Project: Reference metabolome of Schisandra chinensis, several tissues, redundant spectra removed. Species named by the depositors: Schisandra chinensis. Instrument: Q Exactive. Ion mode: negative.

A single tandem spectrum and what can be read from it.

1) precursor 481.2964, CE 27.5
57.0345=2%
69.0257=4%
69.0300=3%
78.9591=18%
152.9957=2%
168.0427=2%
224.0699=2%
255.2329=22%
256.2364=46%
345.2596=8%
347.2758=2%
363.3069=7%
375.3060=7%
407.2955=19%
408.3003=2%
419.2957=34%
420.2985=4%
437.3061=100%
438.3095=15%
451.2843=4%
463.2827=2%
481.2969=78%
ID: Likely formula C30H42O5 ([M-H]-, ion C30H41O5-). Confidence 0.80.
Peak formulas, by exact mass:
  481.2969 = C30H41O5- (precursor)
  437.3061 = C29H41O3- (loss of CO2)
  419.2957 = C29H39O2- (loss of CH2O3)
  407.2955 = C28H39O2- (loss of C2H2O3)
  375.3060 = C28H39- (loss of C2H2O5)
  363.3069 = C27H39- (loss of C3H2O5)
  345.2596 = C26H33- (loss of C4H8O5)
  255.2329 = C16H31O2-
